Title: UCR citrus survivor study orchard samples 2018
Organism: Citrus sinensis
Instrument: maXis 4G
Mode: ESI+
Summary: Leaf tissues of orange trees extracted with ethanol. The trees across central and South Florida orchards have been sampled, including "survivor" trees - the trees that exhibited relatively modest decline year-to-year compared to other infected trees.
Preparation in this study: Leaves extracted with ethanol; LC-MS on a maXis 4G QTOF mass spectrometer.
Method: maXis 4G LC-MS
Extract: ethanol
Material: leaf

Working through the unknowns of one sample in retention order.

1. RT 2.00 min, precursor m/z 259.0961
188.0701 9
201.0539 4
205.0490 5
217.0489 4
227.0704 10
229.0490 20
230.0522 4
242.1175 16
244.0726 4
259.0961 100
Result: Ion C15H15O4+, likely [M+H]+ of C15H14O4; structure open.

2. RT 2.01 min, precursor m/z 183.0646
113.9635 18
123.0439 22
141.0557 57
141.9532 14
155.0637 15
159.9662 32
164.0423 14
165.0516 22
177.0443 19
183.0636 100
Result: Best ion formula, uncertain: C9H11O4+.

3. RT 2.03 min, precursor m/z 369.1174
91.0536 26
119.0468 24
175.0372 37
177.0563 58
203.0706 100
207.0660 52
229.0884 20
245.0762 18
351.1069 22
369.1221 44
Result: The ion is C17H21O9+. This scan alone may not settle the call.

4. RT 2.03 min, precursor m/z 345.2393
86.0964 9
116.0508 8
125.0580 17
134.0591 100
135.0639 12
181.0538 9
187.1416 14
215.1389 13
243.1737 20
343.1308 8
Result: The ion is C20H34NaO3+. This scan alone may not settle the call. Some main peaks are unassigned, so the spectrum may be mixed.

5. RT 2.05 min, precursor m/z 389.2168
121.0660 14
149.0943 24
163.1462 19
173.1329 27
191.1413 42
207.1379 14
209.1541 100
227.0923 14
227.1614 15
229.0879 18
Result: Best ion formula, uncertain: C19H33O8+. This scan alone may not settle the call.

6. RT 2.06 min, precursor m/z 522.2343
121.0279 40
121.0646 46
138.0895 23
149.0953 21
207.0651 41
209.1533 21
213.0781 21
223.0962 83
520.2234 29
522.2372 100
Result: Low-mass fragments fit 149.0953 C10H13O+, 121.0646 C8H9O+. No formula scored well. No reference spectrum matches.

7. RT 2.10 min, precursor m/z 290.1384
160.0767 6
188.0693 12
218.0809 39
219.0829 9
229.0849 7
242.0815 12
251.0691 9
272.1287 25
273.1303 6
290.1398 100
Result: No formula scored well. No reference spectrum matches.

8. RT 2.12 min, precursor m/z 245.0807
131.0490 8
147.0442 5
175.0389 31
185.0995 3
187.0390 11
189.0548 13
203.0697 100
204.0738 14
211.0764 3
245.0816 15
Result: The ion is C14H13O4+. Likely class: Coumarins and derivatives.
Peak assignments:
- 131.0490 = C9H7O+
- 147.0442 = C9H7O2+ (loss of C5H6O2)
- 175.0389 = C10H7O3+ (loss of C4H6O)
- 187.0390 = C11H7O3+ (loss of C3H6O)
- 189.0548 = C11H9O3+ (loss of C3H4O)
- 203.0697 = C12H11O3+ (loss of C2H2O)
- 245.0816 = C14H13O4+ precursor
Chance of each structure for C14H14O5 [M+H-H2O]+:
- Khellactone, CC1(C)Oc2ccc3ccc(=O)oc3c2C(O)C1O: 0.30
- CC1(C)Oc2c(ccc3ccc(=O)oc23)C(O)C1O: 0.07
- not listed: 0.63

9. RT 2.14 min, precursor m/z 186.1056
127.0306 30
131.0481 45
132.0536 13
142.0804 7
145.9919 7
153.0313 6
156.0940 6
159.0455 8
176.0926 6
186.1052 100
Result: The ion is C8H16N3S+. Possibly formed in the source.

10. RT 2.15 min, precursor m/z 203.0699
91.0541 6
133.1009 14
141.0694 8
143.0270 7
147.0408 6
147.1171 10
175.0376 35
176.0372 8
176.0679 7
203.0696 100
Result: The ion is C12H11O3+.

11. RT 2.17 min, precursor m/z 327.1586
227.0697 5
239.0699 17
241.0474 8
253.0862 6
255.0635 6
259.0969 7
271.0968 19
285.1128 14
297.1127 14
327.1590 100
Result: The ion is C20H23O4+. This scan alone may not settle the call.

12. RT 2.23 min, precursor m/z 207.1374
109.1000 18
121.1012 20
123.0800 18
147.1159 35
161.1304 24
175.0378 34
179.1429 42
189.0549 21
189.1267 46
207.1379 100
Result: The ion is C13H19O2+. Possibly formed in the source.

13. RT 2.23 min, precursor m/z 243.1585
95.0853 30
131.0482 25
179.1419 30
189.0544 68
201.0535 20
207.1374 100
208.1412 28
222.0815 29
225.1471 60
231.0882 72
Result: Ion C13H23O4+, likely [M+H]+ of C13H22O4; structure open.

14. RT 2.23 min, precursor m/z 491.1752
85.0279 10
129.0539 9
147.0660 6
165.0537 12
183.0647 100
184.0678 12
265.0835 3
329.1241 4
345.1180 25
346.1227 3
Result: Tentatively COc1cc(OC2OC(COC3OC(C)C(O)C(O)C3O)C(O)C(O)C2O)cc(O)c1C(C)=O or a related isomer (C21H30O13, [M+H]+). Likely class: Organooxygen compounds.
Peak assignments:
- 85.0279 = C4H5O2+
- 129.0539 = C6H9O3+
- 165.0537 = C9H9O3+
- 183.0647 = C9H11O4+
- 345.1180 = C15H21O9+
Chance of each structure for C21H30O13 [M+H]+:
- COc1cc(O)c(C(C)=O)c(OC2OC(COC3OC(C)C(O)C(O)C3O)C(O)C(O)C2O)c1: 0.06
- COc1cc(OC2OC(COC3OC(C)C(O)C(O)C3O)C(O)C(O)C2O)cc(O)c1C(C)=O: 0.05
- not listed: 0.89

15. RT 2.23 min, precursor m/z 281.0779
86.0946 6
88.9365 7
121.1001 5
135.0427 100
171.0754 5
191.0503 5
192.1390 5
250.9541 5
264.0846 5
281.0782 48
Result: Best ion formula, uncertain: C15H14NaO4+.
Peak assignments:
- 135.0427 = C8H7O2+
- 281.0782 = C15H14NaO4+ precursor
Chance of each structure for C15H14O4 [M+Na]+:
- (4-methoxyphenyl) 4-methoxybenzoate, COc1ccc(OC(=O)c2ccc(OC)cc2)cc1: 0.18
- [3-(hydroxymethyl)phenyl] 4-methoxybenzoate, COc1ccc(C(=O)Oc2cccc(CO)c2)cc1: 0.05
- (4-hydroxy-3-methylphenyl) 4-methoxybenzoate, COc1ccc(C(=O)Oc2ccc(O)c(C)c2)cc1: 0.04
- not listed: 0.73

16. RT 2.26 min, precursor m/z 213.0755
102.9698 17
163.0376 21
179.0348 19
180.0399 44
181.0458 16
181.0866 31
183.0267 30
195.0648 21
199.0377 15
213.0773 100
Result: Neutral losses: H2O to 195.0648. No formula scored well. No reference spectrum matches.

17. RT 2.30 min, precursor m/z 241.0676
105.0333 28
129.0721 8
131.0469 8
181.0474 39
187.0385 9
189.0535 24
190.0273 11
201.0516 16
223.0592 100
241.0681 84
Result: Best ion formula, uncertain: C9H14NaO6+.

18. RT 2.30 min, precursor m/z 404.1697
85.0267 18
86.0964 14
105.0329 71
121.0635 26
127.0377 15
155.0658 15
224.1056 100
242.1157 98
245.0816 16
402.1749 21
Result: Ion C21H26NO7+, likely [M+H]+ of C21H25NO7; structure open.
Peak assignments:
- 86.0964 = C5H12N+
- 105.0329 = C7H5O+
- 121.0635 = C8H9O+
- 127.0377 = C6H7O3+
- 224.1056 = C15H14NO+
- 242.1157 = C15H16NO2+
Chance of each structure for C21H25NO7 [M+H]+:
- Cc1c(NC(=O)c2ccccc2)ccc(OC2OC(CO)C(O)C(O)C2O)c1C: 0.06
- O=C(NCCc1ccc(OC2OC(CO)C(O)C(O)C2O)cc1)c1ccccc1 (in silico): 0.05
- CC1(C)c2cc(OC3OC(CO)C(O)C(O)C3O)ccc2NC2=CC=CC(=O)C21: 0.05
- not listed: 0.84

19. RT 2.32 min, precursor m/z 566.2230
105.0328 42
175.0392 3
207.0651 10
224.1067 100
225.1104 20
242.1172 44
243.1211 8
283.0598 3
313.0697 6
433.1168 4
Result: Ion C27H36NO12+, likely [M+H]+ of C27H35NO12; structure open.
Peak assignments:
- 105.0328 = C7H5O+
- 207.0651 = C11H11O4+
- 224.1067 = C15H14NO+
- 242.1172 = C15H16NO2+
- 313.0697 = C17H13O6+

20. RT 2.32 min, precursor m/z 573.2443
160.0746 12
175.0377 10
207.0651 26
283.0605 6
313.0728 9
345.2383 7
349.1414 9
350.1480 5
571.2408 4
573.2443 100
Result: Best ion formula, uncertain: C29H37N2O10+. This scan alone may not settle the call.
Peak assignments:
- 160.0746 = C10H10NO+
- 175.0377 = C10H7O3+
- 207.0651 = C11H11O4+
- 313.0728 = C20H11NO3+•
- 349.1414 = C22H21O4+

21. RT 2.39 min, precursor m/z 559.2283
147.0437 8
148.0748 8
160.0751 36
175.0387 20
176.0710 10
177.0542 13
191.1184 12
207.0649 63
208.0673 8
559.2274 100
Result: Ion C28H35N2O10+, likely [M+H]+ of C28H34N2O10; structure open.
Peak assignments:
- 147.0437 = C9H7O2+
- 148.0748 = C9H10NO+
- 160.0751 = C10H10NO+
- 175.0387 = C10H7O3+
- 177.0542 = C10H9O3+
- 207.0649 = C11H11O4+
- 559.2274 = C28H35N2O10+ precursor
Chance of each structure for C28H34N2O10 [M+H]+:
- CNCCc1c[nH]c2ccc(OC3OC(COC(=O)C=Cc4cc(OC)c(O)c(OC)c4)C(O)C(O)C3O)cc12 (in silico): 0.16
- not listed: 0.84

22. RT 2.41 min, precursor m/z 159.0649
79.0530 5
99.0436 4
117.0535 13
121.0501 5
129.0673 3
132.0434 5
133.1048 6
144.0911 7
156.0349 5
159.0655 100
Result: The ion is C7H11O4+.

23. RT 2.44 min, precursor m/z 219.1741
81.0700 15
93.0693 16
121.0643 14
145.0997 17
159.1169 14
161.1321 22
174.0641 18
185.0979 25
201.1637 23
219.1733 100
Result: The ion is C15H23O+.

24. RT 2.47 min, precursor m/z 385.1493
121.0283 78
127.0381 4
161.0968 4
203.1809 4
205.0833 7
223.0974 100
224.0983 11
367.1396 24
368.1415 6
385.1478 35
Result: Best ion formula, uncertain: C18H25O9+. This scan alone may not settle the call.

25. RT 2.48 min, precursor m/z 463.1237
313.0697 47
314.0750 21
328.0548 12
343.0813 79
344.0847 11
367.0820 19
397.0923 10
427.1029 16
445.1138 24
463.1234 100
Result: The ion is C22H23O11+. This scan alone may not settle the call.

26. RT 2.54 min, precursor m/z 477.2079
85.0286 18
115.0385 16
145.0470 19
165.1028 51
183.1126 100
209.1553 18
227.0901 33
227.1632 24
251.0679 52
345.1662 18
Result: Neutral losses: C5H8O4 to 345.1662. Low-mass fragments fit 115.0385 C5H7O3+, 85.0286 C4H5O2+. No formula scored well. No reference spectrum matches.

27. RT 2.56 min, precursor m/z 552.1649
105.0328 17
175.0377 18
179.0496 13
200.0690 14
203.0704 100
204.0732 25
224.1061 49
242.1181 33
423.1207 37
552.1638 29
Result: Ion C24H30N3O10S+, likely [M+H]+ of C24H29N3O10S; structure open.
Peak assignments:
- 105.0328 = C7H5O+
- 175.0377 = C10H7O3+
- 179.0496 = C8H9N3S+•
- 203.0704 = C12H11O3+
- 423.1207 = C19H23N2O7S+
- 552.1638 = C24H30N3O10S+ precursor
Chance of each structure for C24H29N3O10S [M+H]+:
- CC1(C)Oc2ccc3ccc(=O)oc3c2C(SCC(NC(=O)CCC(N)C(=O)O)C(=O)NCC(=O)O)C1O (in silico): 0.12
- not listed: 0.88

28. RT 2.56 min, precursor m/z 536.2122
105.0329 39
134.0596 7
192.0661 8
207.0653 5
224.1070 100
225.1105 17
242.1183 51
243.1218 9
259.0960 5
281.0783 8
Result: Best ion formula, uncertain: C26H34NO11+.
Peak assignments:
- 105.0329 = C7H5O+
- 134.0596 = C8H8NO+
- 207.0653 = C11H11O4+
- 224.1070 = C15H14NO+
- 259.0960 = C15H15O4+

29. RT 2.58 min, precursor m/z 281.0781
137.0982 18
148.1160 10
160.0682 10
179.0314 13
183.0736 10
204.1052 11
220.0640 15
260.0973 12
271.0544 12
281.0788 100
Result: Best ion formula, uncertain: C15H14NaO4+. This scan alone may not settle the call.

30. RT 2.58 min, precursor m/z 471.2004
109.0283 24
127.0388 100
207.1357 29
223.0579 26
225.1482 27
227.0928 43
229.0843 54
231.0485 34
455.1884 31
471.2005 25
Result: Best ion formula, uncertain: C26H31O8+.
Peak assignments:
- 109.0283 = C6H5O2+
- 127.0388 = C6H7O3+
- 225.1482 = C13H21O3+
- 229.0843 = C14H13O3+
- 231.0485 = C9H11O7+
- 471.2005 = C26H31O8+ precursor
Chance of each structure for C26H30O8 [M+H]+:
- Limonin, CC1(C)OC2CC(=O)OCC23C1CC(=O)C1(C)C3CCC2(C)C(c3ccoc3)OC(=O)C3OC321: 0.26
- not listed: 0.74
